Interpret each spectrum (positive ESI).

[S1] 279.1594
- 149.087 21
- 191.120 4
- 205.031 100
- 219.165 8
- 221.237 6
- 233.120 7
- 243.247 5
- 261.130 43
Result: Ion formula C16H23O4+; adduct and structure open. A better scan would help confirm this. Some main peaks are unassigned, so the spectrum may be mixed. RT = 0.3 min

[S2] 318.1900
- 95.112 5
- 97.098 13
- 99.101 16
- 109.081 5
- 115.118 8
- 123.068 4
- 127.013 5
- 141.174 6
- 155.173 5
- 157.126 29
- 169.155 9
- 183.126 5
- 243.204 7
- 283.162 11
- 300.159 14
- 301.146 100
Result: Ion formula C15H28NO6+; adduct and structure open. A better scan would help confirm this. Some main peaks are unassigned, so the spectrum may be mixed. RT = 0.4 min

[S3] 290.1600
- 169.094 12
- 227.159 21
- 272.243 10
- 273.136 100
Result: Ion formula C13H24NO6+; adduct and structure open. A better scan would help confirm this. RT = 0.4 min

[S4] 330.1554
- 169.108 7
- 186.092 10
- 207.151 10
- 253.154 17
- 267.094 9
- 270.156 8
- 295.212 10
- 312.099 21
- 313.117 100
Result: No formula scored well. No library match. RT = 0.6 min

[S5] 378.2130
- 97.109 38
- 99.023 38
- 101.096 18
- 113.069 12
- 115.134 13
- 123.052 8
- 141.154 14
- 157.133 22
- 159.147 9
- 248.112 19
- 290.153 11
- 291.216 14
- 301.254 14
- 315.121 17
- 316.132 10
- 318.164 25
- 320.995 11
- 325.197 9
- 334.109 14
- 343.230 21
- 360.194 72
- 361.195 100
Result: Ion formula probably C17H32NO8+. A better scan would help confirm this. Some main peaks are unassigned, so the spectrum may be mixed. RT = 0.8 min

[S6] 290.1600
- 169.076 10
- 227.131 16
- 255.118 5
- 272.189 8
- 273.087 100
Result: Ion formula C13H24NO6+; adduct and structure open. A better scan would help confirm this. Some main peaks are unassigned, so the spectrum may be mixed. RT = 1.0 min

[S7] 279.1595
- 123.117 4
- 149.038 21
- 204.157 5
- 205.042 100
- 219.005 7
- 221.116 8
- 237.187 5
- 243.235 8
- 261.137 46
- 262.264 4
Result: Ion formula C16H23O4+; adduct and structure open. A better scan would help confirm this. Some main peaks are unassigned, so the spectrum may be mixed. RT = 1.1 min

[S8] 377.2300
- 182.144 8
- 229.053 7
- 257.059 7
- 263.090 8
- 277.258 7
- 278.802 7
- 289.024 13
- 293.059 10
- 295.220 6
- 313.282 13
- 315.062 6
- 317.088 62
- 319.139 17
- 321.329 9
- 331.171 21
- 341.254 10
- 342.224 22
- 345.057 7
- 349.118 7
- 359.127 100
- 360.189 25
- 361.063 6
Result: Ion formula probably C20H34NaO5+. A better scan would help confirm this. Some main peaks are unassigned, so the spectrum may be mixed. RT = 1.1 min

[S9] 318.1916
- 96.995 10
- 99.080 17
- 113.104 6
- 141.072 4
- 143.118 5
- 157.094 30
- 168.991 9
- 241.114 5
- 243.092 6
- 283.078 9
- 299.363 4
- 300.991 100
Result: Ion formula C15H28NO6+; adduct and structure open. A better scan would help confirm this. Some main peaks are unassigned, so the spectrum may be mixed. RT = 1.2 min

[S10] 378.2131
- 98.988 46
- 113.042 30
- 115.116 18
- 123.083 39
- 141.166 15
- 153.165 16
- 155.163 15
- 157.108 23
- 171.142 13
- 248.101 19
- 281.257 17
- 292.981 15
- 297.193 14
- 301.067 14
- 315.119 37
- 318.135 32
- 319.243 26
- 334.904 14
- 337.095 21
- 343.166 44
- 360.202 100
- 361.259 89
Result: Ion formula probably C17H32NO8+. A better scan would help confirm this. Some main peaks are unassigned, so the spectrum may be mixed. RT = 1.4 min

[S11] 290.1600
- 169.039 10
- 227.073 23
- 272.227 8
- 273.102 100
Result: Ion formula C13H24NO6+; adduct and structure open. A better scan would help confirm this. Some main peaks are unassigned, so the spectrum may be mixed. RT = 1.6 min

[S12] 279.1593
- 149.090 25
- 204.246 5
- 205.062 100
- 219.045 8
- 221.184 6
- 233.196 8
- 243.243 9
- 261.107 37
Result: Ion formula C16H23O4+; adduct and structure open. A better scan would help confirm this. Some main peaks are unassigned, so the spectrum may be mixed. RT = 1.7 min

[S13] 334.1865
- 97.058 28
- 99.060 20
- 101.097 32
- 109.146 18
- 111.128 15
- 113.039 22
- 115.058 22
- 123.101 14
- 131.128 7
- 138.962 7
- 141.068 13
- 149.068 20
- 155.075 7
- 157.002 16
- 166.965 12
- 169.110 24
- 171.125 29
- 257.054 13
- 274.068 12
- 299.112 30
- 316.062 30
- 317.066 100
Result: Small ions: 131.128 C5H15N4+, 113.039 C9H5+. No formula scored well. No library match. RT = 1.8 min

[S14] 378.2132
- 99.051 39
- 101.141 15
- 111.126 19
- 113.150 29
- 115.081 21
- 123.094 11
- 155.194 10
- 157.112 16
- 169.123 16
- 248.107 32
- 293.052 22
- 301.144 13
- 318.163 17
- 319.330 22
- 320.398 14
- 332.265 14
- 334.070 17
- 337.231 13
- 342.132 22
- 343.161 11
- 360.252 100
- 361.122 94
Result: Ion formula probably C18H28N5O4+. A better scan would help confirm this. Some main peaks are unassigned, so the spectrum may be mixed. RT = 1.8 min

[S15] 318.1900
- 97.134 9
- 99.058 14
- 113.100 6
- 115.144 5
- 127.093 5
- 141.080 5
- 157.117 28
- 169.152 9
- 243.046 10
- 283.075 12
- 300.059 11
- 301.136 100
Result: Ion formula C15H28NO6+; adduct and structure open. A better scan would help confirm this. Some main peaks are unassigned, so the spectrum may be mixed. RT = 1.8 min

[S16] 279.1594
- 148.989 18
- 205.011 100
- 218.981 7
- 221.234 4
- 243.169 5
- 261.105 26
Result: Ion formula C16H23O4+; adduct and structure open. A better scan would help confirm this. Some main peaks are unassigned, so the spectrum may be mixed. RT = 2.1 min

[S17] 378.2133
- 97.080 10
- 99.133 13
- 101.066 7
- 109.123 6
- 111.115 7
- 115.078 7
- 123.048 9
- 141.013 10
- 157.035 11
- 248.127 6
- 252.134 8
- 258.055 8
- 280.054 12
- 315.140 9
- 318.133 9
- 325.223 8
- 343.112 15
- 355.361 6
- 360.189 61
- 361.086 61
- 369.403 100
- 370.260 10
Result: Ion formula probably C17H32NO8+. A better scan would help confirm this. Some main peaks are unassigned, so the spectrum may be mixed. RT = 2.2 min

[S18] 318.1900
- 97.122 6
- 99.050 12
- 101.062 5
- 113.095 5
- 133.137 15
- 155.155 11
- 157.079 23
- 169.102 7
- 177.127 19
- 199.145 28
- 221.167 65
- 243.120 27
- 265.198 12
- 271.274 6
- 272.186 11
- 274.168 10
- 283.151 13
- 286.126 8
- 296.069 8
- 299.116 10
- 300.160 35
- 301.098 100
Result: Ion formula probably C15H28NO6+. A better scan would help confirm this. Some main peaks are unassigned, so the spectrum may be mixed. RT = 2.3 min

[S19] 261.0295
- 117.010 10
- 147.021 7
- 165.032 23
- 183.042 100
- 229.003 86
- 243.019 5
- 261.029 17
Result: Likely metal adduct ion. Confidence 0.72. RT = 2.3 min

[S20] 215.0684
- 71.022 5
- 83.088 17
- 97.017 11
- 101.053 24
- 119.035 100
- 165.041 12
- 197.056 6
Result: Ion formula probably C11H12NaO3+. A better scan would help confirm this. Some main peaks are unassigned, so the spectrum may be mixed. RT = 2.4 min

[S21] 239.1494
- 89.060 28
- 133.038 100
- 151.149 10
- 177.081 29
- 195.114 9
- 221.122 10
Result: Ion formula C10H23O6+; adduct and structure open. A better scan would help confirm this. Some main peaks are unassigned, so the spectrum may be mixed. RT = 2.5 min

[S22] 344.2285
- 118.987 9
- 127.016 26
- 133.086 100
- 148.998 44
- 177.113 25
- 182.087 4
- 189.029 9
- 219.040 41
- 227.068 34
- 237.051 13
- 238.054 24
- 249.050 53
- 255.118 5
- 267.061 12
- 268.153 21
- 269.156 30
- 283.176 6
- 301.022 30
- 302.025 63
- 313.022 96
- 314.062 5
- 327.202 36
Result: Ion formula C14H34NO8+; adduct and structure open. A better scan would help confirm this. RT = 2.5 min

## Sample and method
Acquired on: LTQ Velos ETD
Run type: pooled QC
Method: LC-MS/MS lipidomics, positive mode
Study: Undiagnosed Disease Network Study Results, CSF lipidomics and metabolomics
